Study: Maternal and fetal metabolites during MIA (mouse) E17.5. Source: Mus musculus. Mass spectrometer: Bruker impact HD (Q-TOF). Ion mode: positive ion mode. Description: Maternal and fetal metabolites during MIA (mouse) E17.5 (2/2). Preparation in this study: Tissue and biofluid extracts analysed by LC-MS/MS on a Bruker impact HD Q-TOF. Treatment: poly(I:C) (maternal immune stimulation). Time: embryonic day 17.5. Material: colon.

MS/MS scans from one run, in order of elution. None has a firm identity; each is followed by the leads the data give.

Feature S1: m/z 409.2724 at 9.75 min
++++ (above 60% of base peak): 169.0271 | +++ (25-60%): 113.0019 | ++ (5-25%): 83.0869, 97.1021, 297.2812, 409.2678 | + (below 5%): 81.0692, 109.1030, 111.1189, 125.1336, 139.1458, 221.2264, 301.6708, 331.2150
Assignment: Best ion formula, uncertain: C20H42O6P+. (p = 0.58).
Candidates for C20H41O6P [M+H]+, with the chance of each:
  CCCCCCCCCCCCCCCC1OCC(COP(=O)(O)OC)O1 (in silico) 0.16
  not listed 0.84
Peak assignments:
  297.2812: C19H37O2+
  169.0271: C4H10O5P+
  97.1021: C7H13+
  83.0869: C6H11+

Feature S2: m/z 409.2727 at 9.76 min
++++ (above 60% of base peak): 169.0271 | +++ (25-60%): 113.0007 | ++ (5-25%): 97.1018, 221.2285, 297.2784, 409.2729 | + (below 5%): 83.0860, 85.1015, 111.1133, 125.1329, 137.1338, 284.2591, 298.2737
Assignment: Best ion formula, uncertain: C20H42O6P+. (p = 0.58).
Candidates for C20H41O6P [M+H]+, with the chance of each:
  CCCCCCCCCCCCCCCC1OCC(COP(=O)(O)OC)O1 (in silico) 0.16
  not listed 0.84
Peak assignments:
  409.2729: C20H42O6P+ precursor
  221.2285: C16H29+
  169.0271: C4H10O5P+
  125.1329: C9H17+
  113.0007: CH6O4P+
  97.1018: C7H13+

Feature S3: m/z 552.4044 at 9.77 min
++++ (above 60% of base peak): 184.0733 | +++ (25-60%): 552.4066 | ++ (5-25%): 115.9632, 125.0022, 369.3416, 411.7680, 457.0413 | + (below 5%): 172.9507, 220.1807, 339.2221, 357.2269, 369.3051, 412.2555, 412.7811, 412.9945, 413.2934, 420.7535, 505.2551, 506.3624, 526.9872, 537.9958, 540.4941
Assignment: Ion C28H59NO7P+, likely [M+H]+ of C28H58NO7P; structure open. (p = 0.93).
Candidates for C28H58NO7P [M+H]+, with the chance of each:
  CCCCCCCCCCCCCCCCOC(C)(C)C(COP(=O)([O-])OCC[N+](C)(C)C)OC(C)=O 0.10
  not listed 0.90
Peak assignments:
  552.4066: C28H59NO7P+ precursor
  506.3624: C26H53NO6P+
  369.3416: C26H43N+•
  184.0733: C5H15NO4P+

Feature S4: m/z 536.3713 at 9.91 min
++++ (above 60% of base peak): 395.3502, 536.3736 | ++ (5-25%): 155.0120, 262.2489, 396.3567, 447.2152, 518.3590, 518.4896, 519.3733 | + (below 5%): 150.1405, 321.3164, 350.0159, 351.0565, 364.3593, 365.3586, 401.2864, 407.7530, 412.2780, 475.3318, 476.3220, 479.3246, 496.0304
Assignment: The ion is C27H55NO7P+.

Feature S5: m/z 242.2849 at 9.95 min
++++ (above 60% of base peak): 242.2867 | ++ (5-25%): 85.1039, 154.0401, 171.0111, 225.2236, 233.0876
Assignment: The ion is C16H36N+.

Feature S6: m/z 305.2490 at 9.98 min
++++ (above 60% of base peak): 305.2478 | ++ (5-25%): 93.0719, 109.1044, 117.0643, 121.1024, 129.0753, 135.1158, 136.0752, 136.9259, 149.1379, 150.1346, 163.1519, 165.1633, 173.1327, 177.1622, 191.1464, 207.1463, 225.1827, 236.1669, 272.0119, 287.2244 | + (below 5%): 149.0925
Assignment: Best ion formula, uncertain: C20H33O2+.

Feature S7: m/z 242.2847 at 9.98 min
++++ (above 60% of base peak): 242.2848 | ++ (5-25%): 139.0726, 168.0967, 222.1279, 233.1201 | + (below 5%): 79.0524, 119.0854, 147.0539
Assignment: Best ion formula, uncertain: C16H36N+.

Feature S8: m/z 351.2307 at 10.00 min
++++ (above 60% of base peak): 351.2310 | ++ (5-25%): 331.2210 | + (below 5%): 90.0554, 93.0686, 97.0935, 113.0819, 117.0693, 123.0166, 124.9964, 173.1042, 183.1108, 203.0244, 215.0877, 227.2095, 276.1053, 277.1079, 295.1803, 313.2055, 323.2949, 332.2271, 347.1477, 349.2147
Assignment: The ion is C22H32NaO2+. This ion alone may not settle the call.

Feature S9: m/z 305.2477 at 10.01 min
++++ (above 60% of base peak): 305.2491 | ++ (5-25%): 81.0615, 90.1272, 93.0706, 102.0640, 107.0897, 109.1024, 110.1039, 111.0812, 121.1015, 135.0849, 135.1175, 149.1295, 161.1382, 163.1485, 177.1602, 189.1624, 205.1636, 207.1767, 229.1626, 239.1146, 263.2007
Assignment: The ion is C20H33O2+.

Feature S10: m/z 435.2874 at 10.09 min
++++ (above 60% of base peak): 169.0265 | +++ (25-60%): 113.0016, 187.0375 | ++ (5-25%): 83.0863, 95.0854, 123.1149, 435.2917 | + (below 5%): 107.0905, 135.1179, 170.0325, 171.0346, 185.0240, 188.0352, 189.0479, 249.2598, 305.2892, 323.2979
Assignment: Small ions: 95.0854 C7H11+, 83.0863 C6H11+.

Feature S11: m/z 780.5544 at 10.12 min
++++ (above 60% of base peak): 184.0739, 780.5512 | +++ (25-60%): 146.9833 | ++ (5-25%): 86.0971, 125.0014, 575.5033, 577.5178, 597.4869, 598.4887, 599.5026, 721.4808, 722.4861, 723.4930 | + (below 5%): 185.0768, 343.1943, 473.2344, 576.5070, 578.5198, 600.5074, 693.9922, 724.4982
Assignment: Best ion formula, uncertain: C42H80NNaO8P+. Class: Glycerophospholipids. (p = 0.62).
Peak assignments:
  780.5512: C42H80NNaO8P+ precursor
  721.4808: C39H71NaO8P+
  599.5026: C37H68NaO4+
  577.5178: C35H70NaO4+
  575.5033: C35H68NaO4+
  146.9833: C2H5NaO4P+
  86.0971: C5H12N+

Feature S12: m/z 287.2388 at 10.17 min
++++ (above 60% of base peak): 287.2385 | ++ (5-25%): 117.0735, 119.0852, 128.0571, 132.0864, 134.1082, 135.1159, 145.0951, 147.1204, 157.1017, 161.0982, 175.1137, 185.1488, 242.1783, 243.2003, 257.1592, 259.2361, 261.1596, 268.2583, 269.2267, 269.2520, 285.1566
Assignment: The ion is C20H31O+. This scan alone may not settle the call.

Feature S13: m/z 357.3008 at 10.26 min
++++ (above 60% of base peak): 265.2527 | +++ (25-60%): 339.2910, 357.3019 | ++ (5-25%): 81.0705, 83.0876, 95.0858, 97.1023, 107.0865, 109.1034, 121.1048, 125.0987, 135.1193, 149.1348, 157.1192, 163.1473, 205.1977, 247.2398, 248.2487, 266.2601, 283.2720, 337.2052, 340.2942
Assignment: The ion is C21H41O4+. This scan alone may not settle the call. (p = 0.98).
Peak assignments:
  357.3019: C21H41O4+ precursor
  339.2910: C21H39O3+
  265.2527: C18H33O+
  107.0865: C8H11+
  97.1023: C7H13+
  95.0858: C7H11+
  81.0705: C6H9+

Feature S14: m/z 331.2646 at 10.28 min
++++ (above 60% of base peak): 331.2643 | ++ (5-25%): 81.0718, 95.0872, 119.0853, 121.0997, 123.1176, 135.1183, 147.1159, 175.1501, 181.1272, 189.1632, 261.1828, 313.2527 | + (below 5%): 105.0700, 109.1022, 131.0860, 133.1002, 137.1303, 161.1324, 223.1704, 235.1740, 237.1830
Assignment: The ion is C22H35O2+.

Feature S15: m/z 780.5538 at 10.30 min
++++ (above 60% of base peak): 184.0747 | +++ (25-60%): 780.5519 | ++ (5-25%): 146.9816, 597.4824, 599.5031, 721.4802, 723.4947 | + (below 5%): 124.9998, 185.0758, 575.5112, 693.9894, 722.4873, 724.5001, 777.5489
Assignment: Best ion formula, uncertain: C42H80NNaO8P+. Class: Glycerophospholipids. (p = 0.62).
Peak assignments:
  780.5519: C42H80NNaO8P+ precursor
  723.4947: C39H73NaO8P+
  721.4802: C39H71NaO8P+
  599.5031: C37H68NaO4+
  146.9816: C2H5NaO4P+

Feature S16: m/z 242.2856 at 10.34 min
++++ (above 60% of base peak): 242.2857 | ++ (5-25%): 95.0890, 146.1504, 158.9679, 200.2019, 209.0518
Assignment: Best ion formula, uncertain: C16H36N+. This scan alone may not settle the call.

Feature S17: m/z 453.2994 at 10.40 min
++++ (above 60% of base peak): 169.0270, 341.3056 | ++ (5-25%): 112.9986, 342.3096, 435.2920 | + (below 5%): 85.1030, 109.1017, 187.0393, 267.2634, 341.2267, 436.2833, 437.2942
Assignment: A weak lead: LPA 19:0, C22H45O7P, [M+H]+. This ion alone may not settle the call. (p = 0.68).
Peak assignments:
  341.3056: C21H41O3+
  169.0270: C4H10O5P+

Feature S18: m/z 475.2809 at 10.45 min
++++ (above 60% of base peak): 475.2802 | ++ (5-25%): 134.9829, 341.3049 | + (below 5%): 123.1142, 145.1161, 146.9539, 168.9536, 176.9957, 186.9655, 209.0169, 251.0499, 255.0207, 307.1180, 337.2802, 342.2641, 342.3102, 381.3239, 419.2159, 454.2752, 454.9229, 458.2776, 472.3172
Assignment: Likely the lipid LPA 19:0 (C22H45O7P, [M+Na]+).

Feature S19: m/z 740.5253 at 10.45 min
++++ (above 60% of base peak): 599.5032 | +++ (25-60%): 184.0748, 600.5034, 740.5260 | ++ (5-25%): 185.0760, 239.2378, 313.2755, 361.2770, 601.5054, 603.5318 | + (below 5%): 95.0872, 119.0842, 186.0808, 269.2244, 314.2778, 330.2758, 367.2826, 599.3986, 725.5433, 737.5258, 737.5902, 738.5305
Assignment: The ion is C41H75NO8P+. Class: Glycerophospholipids. (p = 1.00).
Peak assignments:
  740.5260: C41H75NO8P+ precursor
  600.5034: C38H66NO4+
  361.2770: C23H37O3+
  313.2755: C19H37O3+
  239.2378: C16H31O+
  184.0748: C5H15NO4P+

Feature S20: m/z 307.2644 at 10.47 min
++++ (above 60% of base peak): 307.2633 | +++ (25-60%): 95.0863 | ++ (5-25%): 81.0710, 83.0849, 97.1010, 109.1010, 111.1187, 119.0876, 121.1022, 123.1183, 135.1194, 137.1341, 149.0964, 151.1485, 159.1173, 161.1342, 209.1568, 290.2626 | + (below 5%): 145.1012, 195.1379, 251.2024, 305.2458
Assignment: Ion C20H35O2+, likely [M+H]+ of C20H34O2; structure open. (p = 0.80).
Peak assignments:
  307.2633: C20H35O2+ precursor
  251.2024: C16H27O2+
  161.1342: C12H17+
  159.1173: C12H15+
  151.1485: C11H19+
  149.0964: C10H13O+
  145.1012: C11H13+
  137.1341: C10H17+
  123.1183: C9H15+
  121.1022: C9H13+
  109.1010: C8H13+
  97.1010: C7H13+
  95.0863: C7H11+
  81.0710: C6H9+

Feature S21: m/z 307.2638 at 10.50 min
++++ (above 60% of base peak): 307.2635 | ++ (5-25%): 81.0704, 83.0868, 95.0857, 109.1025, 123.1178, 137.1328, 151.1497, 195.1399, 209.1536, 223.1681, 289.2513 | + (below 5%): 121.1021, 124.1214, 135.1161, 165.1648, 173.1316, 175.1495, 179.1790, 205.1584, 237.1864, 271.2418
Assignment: Ion C20H35O2+, likely [M+H]+ of C20H34O2; structure open. (p = 0.81).
Peak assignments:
  307.2635: C20H35O2+ precursor
  237.1864: C15H25O2+
  195.1399: C12H19O2+
  175.1495: C13H19+
  165.1648: C12H21+
  151.1497: C11H19+
  137.1328: C10H17+
  123.1178: C9H15+
  121.1021: C9H13+
  109.1025: C8H13+
  95.0857: C7H11+
  83.0868: C6H11+
  81.0704: C6H9+

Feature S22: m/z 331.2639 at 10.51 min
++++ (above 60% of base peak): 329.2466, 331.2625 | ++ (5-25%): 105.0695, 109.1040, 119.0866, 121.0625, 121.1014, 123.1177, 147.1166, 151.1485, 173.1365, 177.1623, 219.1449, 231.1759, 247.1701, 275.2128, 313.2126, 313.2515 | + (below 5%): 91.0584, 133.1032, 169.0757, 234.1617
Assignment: Small ions: 151.1485 C11H19+, 123.1177 C9H15+, 121.1014 C9H13+, 119.0866 C9H11+.
